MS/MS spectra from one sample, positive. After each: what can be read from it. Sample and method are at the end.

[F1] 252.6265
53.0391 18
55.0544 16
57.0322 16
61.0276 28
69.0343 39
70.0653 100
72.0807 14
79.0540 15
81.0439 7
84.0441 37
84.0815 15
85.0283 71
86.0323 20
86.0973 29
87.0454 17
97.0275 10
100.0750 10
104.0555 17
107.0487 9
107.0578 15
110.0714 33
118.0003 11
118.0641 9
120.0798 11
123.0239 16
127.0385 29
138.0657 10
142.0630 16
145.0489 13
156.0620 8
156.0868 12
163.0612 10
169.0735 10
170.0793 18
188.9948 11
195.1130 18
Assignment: No formula scored well. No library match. Eluted at 431 s.

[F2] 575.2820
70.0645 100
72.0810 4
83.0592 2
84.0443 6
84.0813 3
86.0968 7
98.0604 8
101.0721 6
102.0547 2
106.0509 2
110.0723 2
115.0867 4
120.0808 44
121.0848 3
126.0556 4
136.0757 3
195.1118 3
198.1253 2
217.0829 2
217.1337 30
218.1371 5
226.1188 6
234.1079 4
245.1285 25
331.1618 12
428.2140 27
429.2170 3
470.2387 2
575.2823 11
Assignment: Likely NC(=O)CCC(NC(=O)C1CCCN1C(=O)C1CCCN1C(=O)C(N)Cc1ccccc1)C(=O)NC(CO)C(=O)O or a close isomer (C27H38N6O8, [M+H]+). Class: Polypeptides. Eluted at 433 s.
Possible structures for C27H38N6O8 [M+H]+ (probability): 72% NC(=O)CCC(NC(=O)C1CCCN1C(=O)C1CCCN1C(=O)C(N)Cc1ccccc1)C(=O)NC(CO)C(=O)O; 28% not listed
Annotated peaks: m/z 70.0645 C4H8N+; m/z 84.0443 C4H6NO+; m/z 86.0968 C5H12N+; m/z 98.0604 C5H8NO+; m/z 115.0867 C5H11N2O+; m/z 120.0808 C8H10N+; m/z 217.1337 C13H17N2O+; m/z 226.1188 C10H16N3O3+; m/z 234.1079 C8H16N3O5+; m/z 245.1285 C14H17N2O2+; m/z 331.1618 C13H23N4O6+; m/z 428.2140 C18H30N5O7+; m/z 575.2823 C27H39N6O8+ precursor

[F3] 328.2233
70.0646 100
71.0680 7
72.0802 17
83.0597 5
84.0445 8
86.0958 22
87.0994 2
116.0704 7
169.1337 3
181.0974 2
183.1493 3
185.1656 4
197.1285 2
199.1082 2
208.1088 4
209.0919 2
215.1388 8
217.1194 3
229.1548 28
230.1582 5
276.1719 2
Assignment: Ion C16H30N3O4+, likely [M+H]+ of C16H29N3O4; structure open. Eluted at 431 s.
Possible structures for C16H29N3O4 [M+H]+ (probability): 7% CCC(C)C(NC(=O)C1CCCN1C(=O)C(N)C(C)C)C(=O)O; 3% Diprotin B, CC(C)CC(NC(=O)C1CCCN1C(=O)C(N)C(C)C)C(=O)O; 90% not listed
Annotated peaks: m/z 70.0646 C4H8N+; m/z 72.0802 C4H10N+; m/z 83.0597 C4H7N2+; m/z 84.0445 C4H6NO+; m/z 86.0958 C5H12N+; m/z 116.0704 C5H10NO2+; m/z 185.1656 C10H21N2O+; m/z 215.1388 C10H19N2O3+; m/z 229.1548 C11H21N2O3+ (C5H9NO lost)

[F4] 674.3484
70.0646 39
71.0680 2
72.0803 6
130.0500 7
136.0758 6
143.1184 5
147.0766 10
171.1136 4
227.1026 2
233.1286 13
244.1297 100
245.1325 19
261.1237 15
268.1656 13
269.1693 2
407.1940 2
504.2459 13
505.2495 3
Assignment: Ion C30H49N7NaO9+, likely [M+Na]+ of C30H49N7O9; structure open. This ion alone may not settle the call. Eluted at 431 s.
Annotated peaks: m/z 70.0646 C4H8N+; m/z 72.0803 C4H10N+; m/z 130.0500 C5H8NO3+; m/z 136.0758 C8H10NO+; m/z 143.1184 C7H15N2O+; m/z 147.0766 C5H11N2O3+; m/z 233.1286 C13H17N2O2+; m/z 261.1237 C14H17N2O3+; m/z 268.1656 C13H22N3O3+

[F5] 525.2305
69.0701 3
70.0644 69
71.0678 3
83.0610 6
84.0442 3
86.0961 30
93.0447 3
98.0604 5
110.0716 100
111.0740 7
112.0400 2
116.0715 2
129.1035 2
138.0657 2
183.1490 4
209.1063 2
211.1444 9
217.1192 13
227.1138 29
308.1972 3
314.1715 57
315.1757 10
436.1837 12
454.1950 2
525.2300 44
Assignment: Ion C22H33N6O9+, likely [M+H]+ of C22H32N6O9; structure open. Eluted at 431 s.
Annotated peaks: m/z 70.0644 C4H8N+; m/z 83.0610 C4H7N2+; m/z 86.0961 C5H12N+; m/z 98.0604 C5H8NO+; m/z 110.0716 C5H8N3+; m/z 211.1444 C11H19N2O2+; m/z 314.1715 C14H24N3O5+; m/z 436.1837 C19H26N5O7+ (C3H7NO2 lost); m/z 525.2300 C22H33N6O9+ precursor

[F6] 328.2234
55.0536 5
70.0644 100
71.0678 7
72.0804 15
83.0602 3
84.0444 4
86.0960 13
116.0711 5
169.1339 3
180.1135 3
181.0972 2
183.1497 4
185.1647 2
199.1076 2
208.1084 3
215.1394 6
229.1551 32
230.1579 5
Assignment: Tentatively CCC(C)C(NC(=O)C1CCCN1C(=O)C(N)C(C)C)C(=O)O or a related isomer (C16H29N3O4, [M+H]+). Eluted at 431 s.
Possible structures for C16H29N3O4 [M+H]+ (probability): 28% Ile-Pro-Val, CCC(C)C(N)C(=O)N1CCCC1C(=O)NC(C(=O)O)C(C)C; 10% Leu-Pro-Val, CC(C)CC(N)C(=O)N1CCCC1C(=O)NC(C(=O)O)C(C)C; 3% CCC(C)C(NC(=O)C1CCCN1C(=O)C(N)C(C)C)C(=O)O; 59% not listed
Annotated peaks: m/z 55.0536 C4H7+; m/z 70.0644 C4H8N+; m/z 72.0804 C4H10N+; m/z 84.0444 C4H6NO+; m/z 86.0960 C5H12N+; m/z 116.0711 C5H10NO2+; m/z 215.1394 C10H19N2O3+; m/z 229.1551 C11H21N2O3+ (C5H9NO lost)

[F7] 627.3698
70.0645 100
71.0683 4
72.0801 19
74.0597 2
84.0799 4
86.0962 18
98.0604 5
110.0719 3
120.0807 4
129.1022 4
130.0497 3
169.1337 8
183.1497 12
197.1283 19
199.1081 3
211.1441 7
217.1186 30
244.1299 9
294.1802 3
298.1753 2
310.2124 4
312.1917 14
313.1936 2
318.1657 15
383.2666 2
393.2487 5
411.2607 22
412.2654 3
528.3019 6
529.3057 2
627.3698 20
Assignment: Tentatively CCC(C)C(NC(=O)C1CCCN1C(=O)C(N)C(C)C)C(=O)NC(C(=O)N1CCCC1C(=O)NC(C(=O)O)C(C)O)C(C)O or a related isomer (C29H50N6O9, [M+H]+). Class: Polypeptides. Eluted at 433 s.
Possible structures for C29H50N6O9 [M+H]+ (probability): 12% CCC(C)C(NC(=O)C1CCCN1C(=O)C(N)C(C)C)C(=O)NC(C(=O)N1CCCC1C(=O)NC(C(=O)O)C(C)O)C(C)O; 3% CC(C)CC(NC(=O)C1CCCN1C(=O)C(N)C(C)C)C(=O)NC(C(=O)N1CCCC1C(=O)NC(C(=O)O)C(C)O)C(C)O (in silico); 85% not listed
Annotated peaks: m/z 70.0645 C4H8N+; m/z 72.0801 C4H10N+; m/z 84.0799 C5H10N+; m/z 86.0962 C5H12N+; m/z 98.0604 C5H8NO+; m/z 129.1022 C6H13N2O+; m/z 169.1337 C9H17N2O+; m/z 183.1497 C10H19N2O+; m/z 197.1283 C10H17N2O2+; m/z 211.1441 C11H19N2O2+; m/z 217.1186 C9H17N2O4+; m/z 244.1299 C10H18N3O4+; m/z 312.1917 C15H26N3O4+; m/z 318.1657 C13H24N3O6+; m/z 528.3019 C24H42N5O8+ (C5H9NO lost); m/z 627.3698 C29H51N6O9+ precursor

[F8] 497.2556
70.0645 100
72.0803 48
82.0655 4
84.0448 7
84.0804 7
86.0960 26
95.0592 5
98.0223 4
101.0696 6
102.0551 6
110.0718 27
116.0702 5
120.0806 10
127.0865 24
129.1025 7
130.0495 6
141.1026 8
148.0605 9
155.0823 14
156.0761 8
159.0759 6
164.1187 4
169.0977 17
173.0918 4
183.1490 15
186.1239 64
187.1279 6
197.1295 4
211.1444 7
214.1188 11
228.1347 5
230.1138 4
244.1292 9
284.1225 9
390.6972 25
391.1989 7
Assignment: Ion formula probably C21H38N4NaO8+. This ion alone may not settle the call. Eluted at 432 s.
Annotated peaks: m/z 70.0645 C4H8N+; m/z 72.0803 C4H10N+; m/z 84.0448 C4H6NO+; m/z 84.0804 C5H10N+; m/z 86.0960 C5H12N+; m/z 102.0551 C4H8NO2+; m/z 110.0718 C5H8N3+; m/z 116.0702 C5H10NO2+; m/z 120.0806 C8H10N+; m/z 127.0865 C6H11N2O+; m/z 129.1025 C6H13N2O+; m/z 130.0495 C5H8NO3+; m/z 141.1026 C7H13N2O+; m/z 148.0605 C5H10NO4+; m/z 159.0759 C6H11N2O3+; m/z 169.0977 C8H13N2O2+; m/z 173.0918 C7H13N2O3+; m/z 183.1490 C10H19N2O+; m/z 186.1239 C8H16N3O2+; m/z 211.1444 C11H19N2O2+; m/z 214.1188 C9H16N3O3+; m/z 228.1347 C10H18N3O3+; m/z 244.1292 C10H18N3O4+; m/z 284.1225 C10H19N3NaO5+; m/z 391.1989 C19H27N4O5+

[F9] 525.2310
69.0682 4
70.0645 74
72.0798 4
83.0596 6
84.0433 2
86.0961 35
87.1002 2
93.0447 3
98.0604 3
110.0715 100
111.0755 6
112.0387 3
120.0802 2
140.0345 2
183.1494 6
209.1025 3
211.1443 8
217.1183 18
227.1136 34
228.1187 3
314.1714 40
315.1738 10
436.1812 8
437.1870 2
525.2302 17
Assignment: Ion C22H33N6O9+, likely [M+H]+ of C22H32N6O9; structure open. Eluted at 432 s.
Annotated peaks: m/z 70.0645 C4H8N+; m/z 83.0596 C4H7N2+; m/z 86.0961 C5H12N+; m/z 110.0715 C5H8N3+; m/z 183.1494 C10H19N2O+; m/z 211.1443 C11H19N2O2+; m/z 217.1183 C9H17N2O4+; m/z 314.1714 C14H24N3O5+; m/z 436.1812 C19H26N5O7+ (C3H7NO2 lost); m/z 525.2302 C22H33N6O9+ precursor

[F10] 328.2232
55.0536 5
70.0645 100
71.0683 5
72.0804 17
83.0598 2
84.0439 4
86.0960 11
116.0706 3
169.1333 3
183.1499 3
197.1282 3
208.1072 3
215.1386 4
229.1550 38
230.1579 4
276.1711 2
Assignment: Tentatively Diprotin B, CC(C)CC(NC(=O)C1CCCN1C(=O)C(N)C(C)C)C(=O)O or a related isomer (C16H29N3O4, [M+H]+). Class: Carboxylic acids and derivatives. Eluted at 432 s.
Possible structures for C16H29N3O4 [M+H]+ (probability): 30% Diprotin B, CC(C)CC(NC(=O)C1CCCN1C(=O)C(N)C(C)C)C(=O)O; 11% CCC(C)C(NC(=O)C1CCCN1C(=O)C(N)C(C)C)C(=O)O; 59% not listed
Annotated peaks: m/z 55.0536 C4H7+; m/z 70.0645 C4H8N+; m/z 72.0804 C4H10N+; m/z 84.0439 C4H6NO+; m/z 86.0960 C5H12N+; m/z 229.1550 C11H21N2O3+ (C5H9NO lost)

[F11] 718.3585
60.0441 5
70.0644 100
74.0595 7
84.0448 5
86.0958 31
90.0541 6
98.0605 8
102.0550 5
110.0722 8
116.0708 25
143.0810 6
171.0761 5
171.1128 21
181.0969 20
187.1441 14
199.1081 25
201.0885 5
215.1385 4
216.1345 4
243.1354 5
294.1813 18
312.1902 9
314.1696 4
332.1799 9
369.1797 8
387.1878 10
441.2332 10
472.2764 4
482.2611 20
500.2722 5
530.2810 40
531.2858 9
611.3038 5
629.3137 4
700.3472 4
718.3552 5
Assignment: Ion formula probably C30H52N7O13+. A better scan would help confirm this. Eluted at 434 s.
Annotated peaks: m/z 60.0441 C2H6NO+; m/z 70.0644 C4H8N+; m/z 74.0595 C3H8NO+; m/z 84.0448 C4H6NO+; m/z 86.0958 C5H12N+; m/z 98.0605 C5H8NO+; m/z 102.0550 C4H8NO2+; m/z 110.0722 C5H8N3+; m/z 116.0708 C5H10NO2+; m/z 143.0810 C6H11N2O2+; m/z 171.0761 C7H11N2O3+; m/z 171.1128 C8H15N2O2+; m/z 181.0969 C9H13N2O2+; m/z 187.1441 C9H19N2O2+; m/z 199.1081 C9H15N2O3+; m/z 201.0885 C9H9N6+; m/z 215.1385 C10H19N2O3+; m/z 216.1345 C9H18N3O3+; m/z 243.1354 C12H15N6+; m/z 294.1813 C15H24N3O3+; m/z 611.3038 C27H43N6O10+; m/z 629.3137 C27H45N6O11+ (C3H7NO2 lost); m/z 718.3552 C30H52N7O13+ precursor

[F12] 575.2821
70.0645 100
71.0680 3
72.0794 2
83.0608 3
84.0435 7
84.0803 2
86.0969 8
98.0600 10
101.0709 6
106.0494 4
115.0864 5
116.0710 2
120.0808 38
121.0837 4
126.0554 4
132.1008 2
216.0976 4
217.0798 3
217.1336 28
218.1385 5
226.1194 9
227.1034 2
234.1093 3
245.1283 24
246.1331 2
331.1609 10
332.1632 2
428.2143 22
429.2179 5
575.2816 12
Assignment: Likely NC(=O)CCC(NC(=O)C1CCCN1C(=O)C1CCCN1C(=O)C(N)Cc1ccccc1)C(=O)NC(CO)C(=O)O or a close isomer (C27H38N6O8, [M+H]+). Class: Polypeptides. Eluted at 434 s.
Possible structures for C27H38N6O8 [M+H]+ (probability): 72% NC(=O)CCC(NC(=O)C1CCCN1C(=O)C1CCCN1C(=O)C(N)Cc1ccccc1)C(=O)NC(CO)C(=O)O; 28% not listed
Annotated peaks: m/z 70.0645 C4H8N+; m/z 86.0969 C5H12N+; m/z 98.0600 C5H8NO+; m/z 101.0709 C4H9N2O+; m/z 106.0494 C3H8NO3+; m/z 115.0864 C5H11N2O+; m/z 120.0808 C8H10N+; m/z 216.0976 C8H14N3O4+; m/z 217.1336 C13H17N2O+; m/z 226.1194 C10H16N3O3+; m/z 245.1283 C14H17N2O2+; m/z 331.1609 C13H23N4O6+; m/z 428.2143 C18H30N5O7+; m/z 575.2816 C27H39N6O8+ precursor

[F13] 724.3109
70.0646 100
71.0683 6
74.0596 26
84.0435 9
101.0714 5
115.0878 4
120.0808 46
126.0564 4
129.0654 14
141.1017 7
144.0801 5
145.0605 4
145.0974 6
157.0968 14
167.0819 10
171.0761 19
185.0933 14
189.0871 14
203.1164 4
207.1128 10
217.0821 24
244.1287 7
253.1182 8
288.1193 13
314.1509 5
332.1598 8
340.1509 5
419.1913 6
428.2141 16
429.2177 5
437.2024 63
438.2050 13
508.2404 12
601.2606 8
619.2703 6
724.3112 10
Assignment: Ion C31H46N7O13+, likely [M+H]+ of C31H45N7O13; structure open. Class: Polypeptides. Eluted at 432 s.
Possible structures for C31H45N7O13 [M+H]+ (probability): 20% CC(NC(=O)C(CC(=O)O)NC(=O)C(N)C(C)O)C(=O)N1CCCC1C(=O)NC(CO)C(=O)NC(Cc1ccccc1)C(=O)NC(CO)C(=O)O (in silico); 80% not listed
Annotated peaks: m/z 70.0646 C4H8N+; m/z 74.0596 C3H8NO+; m/z 84.0435 C4H6NO+; m/z 101.0714 C4H9N2O+; m/z 120.0808 C8H10N+; m/z 129.0654 C5H9N2O2+; m/z 141.1017 C7H13N2O+; m/z 144.0801 C10H10N+; m/z 145.0605 C5H9N2O3+; m/z 145.0974 C6H13N2O2+; m/z 157.0968 C7H13N2O2+; m/z 167.0819 C8H11N2O2+; m/z 171.0761 C7H11N2O3+; m/z 189.0871 C7H13N2O4+; m/z 207.1128 C11H15N2O2+; m/z 217.0821 C8H13N2O5+; m/z 244.1287 C10H18N3O4+; m/z 253.1182 C12H17N2O4+; m/z 314.1509 C17H20N3O3+; m/z 332.1598 C17H22N3O4+; m/z 724.3112 C31H46N7O13+ precursor

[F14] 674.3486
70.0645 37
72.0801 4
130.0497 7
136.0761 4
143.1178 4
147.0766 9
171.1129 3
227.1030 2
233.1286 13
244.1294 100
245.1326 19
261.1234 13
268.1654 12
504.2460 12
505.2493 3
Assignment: Ion C30H49N7NaO9+, likely [M+Na]+ of C30H49N7O9; structure open. This ion alone may not settle the call. Eluted at 432 s.
Annotated peaks: m/z 70.0645 C4H8N+; m/z 72.0801 C4H10N+; m/z 130.0497 C5H8NO3+; m/z 136.0761 C8H10NO+; m/z 143.1178 C7H15N2O+; m/z 147.0766 C5H11N2O3+; m/z 233.1286 C13H17N2O2+; m/z 261.1234 C14H17N2O3+; m/z 268.1654 C13H22N3O3+

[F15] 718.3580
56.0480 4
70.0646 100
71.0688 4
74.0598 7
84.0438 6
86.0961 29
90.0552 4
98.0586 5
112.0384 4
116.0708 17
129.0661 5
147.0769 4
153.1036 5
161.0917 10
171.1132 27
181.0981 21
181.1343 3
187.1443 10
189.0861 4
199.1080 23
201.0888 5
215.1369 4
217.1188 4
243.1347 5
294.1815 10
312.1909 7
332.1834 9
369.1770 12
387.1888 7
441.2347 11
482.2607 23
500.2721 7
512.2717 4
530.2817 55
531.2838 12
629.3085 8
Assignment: Ion formula probably C30H52N7O13+. A better scan would help confirm this. Eluted at 435 s.
Annotated peaks: m/z 70.0646 C4H8N+; m/z 74.0598 C3H8NO+; m/z 84.0438 C4H6NO+; m/z 86.0961 C5H12N+; m/z 116.0708 C5H10NO2+; m/z 129.0661 C5H9N2O2+; m/z 161.0917 C6H13N2O3+; m/z 171.1132 C8H15N2O2+; m/z 181.0981 C9H13N2O2+; m/z 187.1443 C9H19N2O2+; m/z 199.1080 C9H15N2O3+; m/z 201.0888 C9H9N6+; m/z 294.1815 C15H24N3O3+; m/z 387.1888 C16H27N4O7+

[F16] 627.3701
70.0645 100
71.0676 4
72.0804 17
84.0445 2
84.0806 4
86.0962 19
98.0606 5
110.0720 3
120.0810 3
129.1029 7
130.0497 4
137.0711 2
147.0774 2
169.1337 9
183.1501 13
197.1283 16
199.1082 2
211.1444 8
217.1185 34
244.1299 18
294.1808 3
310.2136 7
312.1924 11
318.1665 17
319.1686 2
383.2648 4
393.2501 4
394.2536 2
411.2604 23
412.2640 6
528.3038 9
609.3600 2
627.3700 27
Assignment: Tentatively CCC(C)C(NC(=O)C1CCCN1C(=O)C(N)C(C)C)C(=O)NC(C(=O)N1CCCC1C(=O)NC(C(=O)O)C(C)O)C(C)O or a related isomer (C29H50N6O9, [M+H]+). Class: Polypeptides. Eluted at 433 s.
Possible structures for C29H50N6O9 [M+H]+ (probability): 12% CCC(C)C(NC(=O)C1CCCN1C(=O)C(N)C(C)C)C(=O)NC(C(=O)N1CCCC1C(=O)NC(C(=O)O)C(C)O)C(C)O; 3% CC(C)CC(NC(=O)C1CCCN1C(=O)C(N)C(C)C)C(=O)NC(C(=O)N1CCCC1C(=O)NC(C(=O)O)C(C)O)C(C)O (in silico); 85% not listed
Annotated peaks: m/z 70.0645 C4H8N+; m/z 72.0804 C4H10N+; m/z 86.0962 C5H12N+; m/z 98.0606 C5H8NO+; m/z 129.1029 C6H13N2O+; m/z 130.0497 C5H8NO3+; m/z 169.1337 C9H17N2O+; m/z 183.1501 C10H19N2O+; m/z 197.1283 C10H17N2O2+; m/z 211.1444 C11H19N2O2+; m/z 217.1185 C9H17N2O4+; m/z 244.1299 C10H18N3O4+; m/z 310.2136 C16H28N3O3+; m/z 312.1924 C15H26N3O4+; m/z 318.1665 C13H24N3O6+; m/z 528.3038 C24H42N5O8+ (C5H9NO lost); m/z 627.3700 C29H51N6O9+ precursor

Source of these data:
Organism or sample type: Pseudomonas aeruginosa
Acquired on: timsTOF Pro
Sample: method: reversed-phase C18 LC-MS, ESI positive, timsTOF Pro; material: bacterial cell pellet; medium: LB medium; strain: isolate Psae1439; time: grown to OD600 about 2; extract: methanol
Study: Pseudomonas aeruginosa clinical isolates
